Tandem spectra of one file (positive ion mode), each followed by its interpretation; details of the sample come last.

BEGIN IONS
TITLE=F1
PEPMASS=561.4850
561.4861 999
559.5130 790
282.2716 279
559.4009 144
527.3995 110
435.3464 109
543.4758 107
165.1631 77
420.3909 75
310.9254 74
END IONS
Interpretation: Fragments with one fitting formula: 165.1631 C12H21+. No confident formula. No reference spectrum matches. Retention time: 391 s.

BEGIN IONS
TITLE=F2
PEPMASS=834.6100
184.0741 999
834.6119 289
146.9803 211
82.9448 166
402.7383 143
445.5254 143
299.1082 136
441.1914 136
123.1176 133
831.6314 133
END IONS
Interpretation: Ion formula probably C47H90KNO6P+. Another ion of the same compound would help confirm this. Retention time: 444 s.

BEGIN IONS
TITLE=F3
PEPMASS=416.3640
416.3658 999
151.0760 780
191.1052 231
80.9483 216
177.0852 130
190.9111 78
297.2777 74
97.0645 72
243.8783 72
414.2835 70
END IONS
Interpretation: Fragments with one fitting formula: 97.0645 C6H9O+. No confident formula. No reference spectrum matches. Retention time: 404 s.

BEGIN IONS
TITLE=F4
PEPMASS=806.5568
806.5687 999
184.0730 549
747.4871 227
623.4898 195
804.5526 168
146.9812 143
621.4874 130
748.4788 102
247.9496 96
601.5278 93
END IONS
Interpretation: Tentatively the lipid PC 38:7 (C46H78NO8P, [M+H]+). What was isolated is the M+2 isotope of that ion. Retention time: 409 s.

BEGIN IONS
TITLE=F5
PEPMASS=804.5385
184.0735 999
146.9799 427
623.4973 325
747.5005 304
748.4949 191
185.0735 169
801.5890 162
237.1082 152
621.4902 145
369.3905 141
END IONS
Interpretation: Ion formula probably C42H79NO11P+. Retention time: 411 s.

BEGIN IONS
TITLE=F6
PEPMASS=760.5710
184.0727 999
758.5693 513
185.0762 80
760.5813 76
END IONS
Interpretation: Tentatively the lipid PC 34:2 (C42H80NO8P, [M+H]+). What was isolated is the M+2 isotope of that ion. Retention time: 436 s.

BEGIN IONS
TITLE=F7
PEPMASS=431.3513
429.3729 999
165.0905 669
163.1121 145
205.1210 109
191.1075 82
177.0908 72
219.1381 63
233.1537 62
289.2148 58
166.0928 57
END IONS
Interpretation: Ion formula probably C28H47O3+. This scan alone may not settle the call. Retention time: 397 s.

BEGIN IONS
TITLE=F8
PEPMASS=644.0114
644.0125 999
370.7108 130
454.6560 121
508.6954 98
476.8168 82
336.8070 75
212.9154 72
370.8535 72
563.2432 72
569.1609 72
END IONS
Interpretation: Reads as inorganic or metal-containing ion. Retention time: 456 s.

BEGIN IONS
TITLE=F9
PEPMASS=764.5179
184.0724 999
623.5114 201 C36H73NaO4P+
185.0792 198
186.0755 193
764.5089 183 C41H76NNaO8P+ precursor
124.9979 176
761.5711 164
86.0953 98 C5H12N+
760.5948 86
535.3962 76
END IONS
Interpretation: Ion formula probably C41H76NNaO8P+. Class: Glycerophospholipids. Retention time: 443 s.

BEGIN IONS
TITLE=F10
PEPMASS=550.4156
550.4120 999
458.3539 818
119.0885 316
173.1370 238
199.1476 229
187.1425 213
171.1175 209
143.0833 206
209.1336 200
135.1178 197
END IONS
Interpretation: No confident formula. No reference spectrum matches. Retention time: 397 s.

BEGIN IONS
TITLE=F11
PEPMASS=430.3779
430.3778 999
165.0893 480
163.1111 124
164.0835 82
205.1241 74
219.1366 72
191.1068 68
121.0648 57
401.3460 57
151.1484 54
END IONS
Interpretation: Ion formula probably C29H49O2+. What was isolated is the M+1 isotope of that ion. Retention time: 421 s.

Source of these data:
Organism: Homo sapiens
MS platform: maXis
Study: DrugMetabolism
